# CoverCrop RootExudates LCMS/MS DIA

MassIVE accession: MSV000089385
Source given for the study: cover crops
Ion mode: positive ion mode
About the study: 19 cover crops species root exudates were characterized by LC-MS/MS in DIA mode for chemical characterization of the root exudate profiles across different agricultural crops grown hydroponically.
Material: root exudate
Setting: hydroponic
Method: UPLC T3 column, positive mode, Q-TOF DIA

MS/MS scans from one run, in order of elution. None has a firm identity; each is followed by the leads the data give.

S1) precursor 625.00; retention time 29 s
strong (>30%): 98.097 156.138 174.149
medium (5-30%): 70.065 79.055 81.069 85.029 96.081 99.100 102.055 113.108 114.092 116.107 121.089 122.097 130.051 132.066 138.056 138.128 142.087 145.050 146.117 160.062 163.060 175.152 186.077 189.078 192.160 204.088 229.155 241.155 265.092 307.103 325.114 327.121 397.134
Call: Reads as inorganic or metal-containing ion. A better scan would help confirm this.

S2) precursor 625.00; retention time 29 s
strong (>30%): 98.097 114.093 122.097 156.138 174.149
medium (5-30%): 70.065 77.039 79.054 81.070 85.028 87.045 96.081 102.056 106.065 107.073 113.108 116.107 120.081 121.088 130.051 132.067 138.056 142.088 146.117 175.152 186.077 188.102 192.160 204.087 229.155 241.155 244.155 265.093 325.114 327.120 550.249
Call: Reads as inorganic or metal-containing ion. A better scan would help confirm this.

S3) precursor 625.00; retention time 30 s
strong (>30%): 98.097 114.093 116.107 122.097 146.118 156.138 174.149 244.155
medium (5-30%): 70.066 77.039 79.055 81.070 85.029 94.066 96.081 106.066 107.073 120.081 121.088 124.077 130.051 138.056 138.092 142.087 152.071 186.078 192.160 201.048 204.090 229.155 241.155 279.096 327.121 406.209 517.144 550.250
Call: Reads as inorganic or metal-containing ion. A better scan would help confirm this.

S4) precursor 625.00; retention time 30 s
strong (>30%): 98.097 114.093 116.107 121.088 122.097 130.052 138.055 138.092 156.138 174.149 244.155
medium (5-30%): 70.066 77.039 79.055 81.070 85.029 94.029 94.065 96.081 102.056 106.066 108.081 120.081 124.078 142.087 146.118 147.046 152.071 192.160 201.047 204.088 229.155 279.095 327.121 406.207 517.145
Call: Reads as inorganic or metal-containing ion. A better scan would help confirm this.

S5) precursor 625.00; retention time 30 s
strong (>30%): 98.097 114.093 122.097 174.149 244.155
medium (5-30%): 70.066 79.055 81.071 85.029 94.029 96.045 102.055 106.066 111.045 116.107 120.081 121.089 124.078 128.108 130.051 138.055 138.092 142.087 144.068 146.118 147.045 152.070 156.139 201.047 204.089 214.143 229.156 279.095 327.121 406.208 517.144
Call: Reads as inorganic or metal-containing ion. A better scan would help confirm this.

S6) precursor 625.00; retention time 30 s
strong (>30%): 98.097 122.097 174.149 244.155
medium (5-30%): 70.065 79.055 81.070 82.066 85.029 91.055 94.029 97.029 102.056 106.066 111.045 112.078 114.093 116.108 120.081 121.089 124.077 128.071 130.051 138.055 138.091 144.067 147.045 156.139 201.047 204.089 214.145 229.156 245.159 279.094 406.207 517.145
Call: Reads as inorganic or metal-containing ion. A better scan would help confirm this.

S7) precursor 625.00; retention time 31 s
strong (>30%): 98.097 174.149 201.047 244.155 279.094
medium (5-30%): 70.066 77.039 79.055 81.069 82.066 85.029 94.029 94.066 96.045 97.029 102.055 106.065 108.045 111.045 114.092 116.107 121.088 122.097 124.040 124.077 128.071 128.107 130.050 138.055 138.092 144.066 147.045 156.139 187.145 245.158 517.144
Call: Reads as inorganic or metal-containing ion. A better scan would help confirm this.

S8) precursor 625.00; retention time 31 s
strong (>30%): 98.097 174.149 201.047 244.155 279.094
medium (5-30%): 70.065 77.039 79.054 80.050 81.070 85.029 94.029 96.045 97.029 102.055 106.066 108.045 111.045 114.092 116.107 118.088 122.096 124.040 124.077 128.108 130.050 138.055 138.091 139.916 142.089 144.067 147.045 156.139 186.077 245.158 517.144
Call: Reads as inorganic or metal-containing ion. A better scan would help confirm this.

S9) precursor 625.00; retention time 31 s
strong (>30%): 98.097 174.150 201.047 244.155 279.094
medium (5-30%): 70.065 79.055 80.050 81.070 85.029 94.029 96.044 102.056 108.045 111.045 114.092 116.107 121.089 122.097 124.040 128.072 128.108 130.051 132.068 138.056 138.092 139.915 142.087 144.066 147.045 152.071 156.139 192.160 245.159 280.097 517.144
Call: Reads as inorganic or metal-containing ion. A better scan would help confirm this.

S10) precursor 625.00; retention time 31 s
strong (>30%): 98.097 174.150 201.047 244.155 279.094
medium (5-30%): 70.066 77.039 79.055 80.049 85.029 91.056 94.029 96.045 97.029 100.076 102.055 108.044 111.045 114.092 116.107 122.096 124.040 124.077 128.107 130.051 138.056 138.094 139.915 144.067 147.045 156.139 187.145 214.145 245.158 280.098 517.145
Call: Reads as inorganic or metal-containing ion. A better scan would help confirm this.

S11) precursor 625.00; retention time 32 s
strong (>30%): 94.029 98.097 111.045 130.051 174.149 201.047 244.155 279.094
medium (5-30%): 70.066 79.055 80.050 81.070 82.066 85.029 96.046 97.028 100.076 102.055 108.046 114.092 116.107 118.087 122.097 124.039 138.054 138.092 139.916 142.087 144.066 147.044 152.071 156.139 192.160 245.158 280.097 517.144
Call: Reads as inorganic or metal-containing ion. A better scan would help confirm this.

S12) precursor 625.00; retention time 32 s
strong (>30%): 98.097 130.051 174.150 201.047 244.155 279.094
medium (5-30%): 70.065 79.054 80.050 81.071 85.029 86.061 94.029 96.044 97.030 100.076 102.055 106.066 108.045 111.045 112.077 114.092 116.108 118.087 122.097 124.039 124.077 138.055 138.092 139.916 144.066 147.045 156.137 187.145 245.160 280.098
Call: Reads as inorganic or metal-containing ion. A better scan would help confirm this.

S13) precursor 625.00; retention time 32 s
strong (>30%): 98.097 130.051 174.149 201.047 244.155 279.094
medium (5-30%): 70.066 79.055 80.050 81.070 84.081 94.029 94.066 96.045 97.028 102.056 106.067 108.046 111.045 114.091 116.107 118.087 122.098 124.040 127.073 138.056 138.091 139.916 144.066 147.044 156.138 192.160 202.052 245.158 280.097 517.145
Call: Reads as inorganic or metal-containing ion. A better scan would help confirm this.

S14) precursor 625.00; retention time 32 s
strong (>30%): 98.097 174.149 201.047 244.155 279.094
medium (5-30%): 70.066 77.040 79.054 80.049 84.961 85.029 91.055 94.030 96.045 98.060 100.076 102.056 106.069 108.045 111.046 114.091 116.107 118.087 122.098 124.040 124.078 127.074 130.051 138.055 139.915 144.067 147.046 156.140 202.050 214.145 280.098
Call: Reads as inorganic or metal-containing ion. A better scan would help confirm this.

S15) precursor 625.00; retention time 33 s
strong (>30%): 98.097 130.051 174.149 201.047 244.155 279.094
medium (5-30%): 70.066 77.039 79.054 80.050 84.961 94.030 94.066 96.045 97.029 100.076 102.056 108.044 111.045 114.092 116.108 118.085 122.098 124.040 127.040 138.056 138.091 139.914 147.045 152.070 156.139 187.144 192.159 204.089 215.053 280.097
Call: Reads as inorganic or metal-containing ion. A better scan would help confirm this.
